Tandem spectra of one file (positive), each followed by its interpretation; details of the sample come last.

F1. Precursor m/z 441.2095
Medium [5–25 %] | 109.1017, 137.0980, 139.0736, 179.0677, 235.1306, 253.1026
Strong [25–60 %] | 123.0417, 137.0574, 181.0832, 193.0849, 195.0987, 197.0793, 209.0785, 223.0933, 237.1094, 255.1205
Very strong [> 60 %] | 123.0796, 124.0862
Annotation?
Small ions: 109.1017 C8H13+. Elutes at 11.2 min.

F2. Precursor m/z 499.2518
Medium [5–25 %] | 113.0599 [C6H9O2+], 193.0813 [C9H14NaO3+], 267.1200
Strong [25–60 %] | 123.0405 [C5H8NaO2+], 137.0584 [C8H9O2+], 137.0956 [C9H13O+], 139.0747 [C8H11O2+], 165.0903 [C10H13O2+], 179.1047, 181.0846 [C10H13O3+], 183.0624, 195.0991, 209.0789, 237.1080 [C11H18NaO4+], 255.1204, 295.1495
Very strong [> 60 %] | 123.0793 [C8H11O+], 124.0864
Annotation?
Tentative composition C23H40NaO10+. Elutes at 11.3 min.

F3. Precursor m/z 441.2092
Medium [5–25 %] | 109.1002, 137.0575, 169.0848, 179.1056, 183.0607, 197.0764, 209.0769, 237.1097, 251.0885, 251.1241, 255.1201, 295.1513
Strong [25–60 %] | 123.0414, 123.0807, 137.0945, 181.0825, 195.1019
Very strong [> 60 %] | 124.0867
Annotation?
Mass differences fit C6H10O4 to 295.1513. Formula candidates: C20H34NaO9+, score 0.10. Elutes at 11.3 min.

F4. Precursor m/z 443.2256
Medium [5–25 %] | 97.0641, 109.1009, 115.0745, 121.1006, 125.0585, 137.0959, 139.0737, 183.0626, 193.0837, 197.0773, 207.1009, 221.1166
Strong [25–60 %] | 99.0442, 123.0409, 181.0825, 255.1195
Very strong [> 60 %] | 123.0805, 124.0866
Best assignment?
Small ions: 121.1006 C9H13+, 109.1009 C8H13+. Formula candidates: C23H31N4O5+, score 0.08. Elutes at 11.4 min.

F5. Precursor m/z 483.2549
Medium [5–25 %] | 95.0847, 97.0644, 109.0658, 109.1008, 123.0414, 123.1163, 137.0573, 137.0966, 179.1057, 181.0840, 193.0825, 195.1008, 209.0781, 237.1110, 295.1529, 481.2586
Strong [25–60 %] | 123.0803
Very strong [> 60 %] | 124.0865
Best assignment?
Small ions: 137.0966 C9H13O+, 123.1163 C9H15+, 109.1008 C8H13+, 109.0658 C7H9O+. Formula candidates: C23H40NaO9+, score 0.12. Elutes at 11.4 min.

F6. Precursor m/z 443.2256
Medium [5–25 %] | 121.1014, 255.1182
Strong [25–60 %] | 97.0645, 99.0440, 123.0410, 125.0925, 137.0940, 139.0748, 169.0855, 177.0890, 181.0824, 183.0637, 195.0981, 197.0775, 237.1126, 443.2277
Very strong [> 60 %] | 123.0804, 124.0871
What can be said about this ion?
Small ions: 121.1014 C9H13+. Elutes at 11.4 min.

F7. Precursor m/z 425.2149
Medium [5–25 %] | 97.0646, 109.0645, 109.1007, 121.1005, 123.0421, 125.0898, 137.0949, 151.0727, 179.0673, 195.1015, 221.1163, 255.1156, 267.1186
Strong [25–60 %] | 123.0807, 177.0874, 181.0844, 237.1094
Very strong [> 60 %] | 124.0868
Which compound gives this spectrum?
Small ions: 109.1007 C8H13+. Elutes at 11.4 min.

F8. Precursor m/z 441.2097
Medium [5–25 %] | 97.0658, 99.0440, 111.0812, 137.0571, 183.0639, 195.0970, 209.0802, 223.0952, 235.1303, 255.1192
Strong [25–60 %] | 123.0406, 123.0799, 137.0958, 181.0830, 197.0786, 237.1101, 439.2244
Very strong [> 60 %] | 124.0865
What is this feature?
Small ions: 111.0812 C7H11O+, 97.0658 C6H9O+. Elutes at 11.4 min.

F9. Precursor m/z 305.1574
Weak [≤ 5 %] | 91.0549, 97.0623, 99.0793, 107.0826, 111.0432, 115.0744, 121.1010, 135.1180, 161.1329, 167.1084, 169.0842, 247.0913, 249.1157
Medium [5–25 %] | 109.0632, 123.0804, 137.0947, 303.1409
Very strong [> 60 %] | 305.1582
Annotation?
Small ions: 121.1010 C9H13+. Elutes at 11.4 min.

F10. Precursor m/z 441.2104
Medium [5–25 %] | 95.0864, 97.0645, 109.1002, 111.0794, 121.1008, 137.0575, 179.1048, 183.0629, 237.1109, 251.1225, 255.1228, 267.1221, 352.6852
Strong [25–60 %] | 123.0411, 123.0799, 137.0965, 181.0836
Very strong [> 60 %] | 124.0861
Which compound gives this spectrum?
Small ions: 137.0965 C9H13O+, 121.1008 C9H13+, 95.0864 C7H11+. Elutes at 11.5 min.

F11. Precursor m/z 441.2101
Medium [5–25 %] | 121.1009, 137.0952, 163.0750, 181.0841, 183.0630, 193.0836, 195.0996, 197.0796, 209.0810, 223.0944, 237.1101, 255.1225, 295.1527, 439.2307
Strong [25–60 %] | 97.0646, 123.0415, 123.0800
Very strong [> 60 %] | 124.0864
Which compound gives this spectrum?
Mass differences fit C6H10O4 to 295.1527. Small ions: 121.1009 C9H13+. Elutes at 11.6 min.

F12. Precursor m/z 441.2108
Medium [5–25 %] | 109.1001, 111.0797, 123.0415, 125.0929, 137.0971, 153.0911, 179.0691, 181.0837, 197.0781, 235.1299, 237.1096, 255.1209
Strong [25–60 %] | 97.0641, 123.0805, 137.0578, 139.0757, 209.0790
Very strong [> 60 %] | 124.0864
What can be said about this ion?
Formula candidates: C23H29N4O5+, score 0.09. Elutes at 11.7 min.

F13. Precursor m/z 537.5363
Weak [≤ 5 %] | 123.0808, 284.2857, 300.3094, 537.5349 [precursor]
Medium [5–25 %] | 281.2964 [C18H37N2+], 283.2838, 299.3061 [C18H39N2O+]
Very strong [> 60 %] | 282.2802 [C18H36NO+]
Annotation?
Tentatively N-[2-(hexadecanoylamino)ethyl]hexadecanamide, CCCCCCCCCCCCCCCC(=O)NCCNC(=O)CCCCCCCCCCCCCCC or a related isomer (C34H68N2O2, [M+H]+). Elutes at 11.7 min.
Possible structures for C34H68N2O2 [M+H]+ (probability): N-[2-(hexadecanoylamino)ethyl]hexadecanamide, CCCCCCCCCCCCCCCC(=O)NCCNC(=O)CCCCCCCCCCCCCCC, p=0.68 | not listed, p=0.32

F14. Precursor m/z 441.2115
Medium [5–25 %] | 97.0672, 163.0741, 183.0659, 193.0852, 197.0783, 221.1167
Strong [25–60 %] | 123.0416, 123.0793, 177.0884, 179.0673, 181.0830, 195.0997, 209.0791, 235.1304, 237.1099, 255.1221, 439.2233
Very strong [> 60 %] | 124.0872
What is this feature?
Formula candidates: C23H29N4O5+, score 0.09. Elutes at 11.9 min.

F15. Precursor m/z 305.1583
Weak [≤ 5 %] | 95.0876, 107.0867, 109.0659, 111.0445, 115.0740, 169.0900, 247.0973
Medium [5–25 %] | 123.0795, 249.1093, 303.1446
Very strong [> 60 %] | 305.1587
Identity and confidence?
Formula candidates: C14H25O7+, score 0.35. Elutes at 12.0 min.

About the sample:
Species: Homo sapiens
Mass spectrometer: maXis
Material: feces (swab extract)
Extract: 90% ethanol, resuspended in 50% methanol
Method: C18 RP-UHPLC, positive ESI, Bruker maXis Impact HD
Project: feeding study
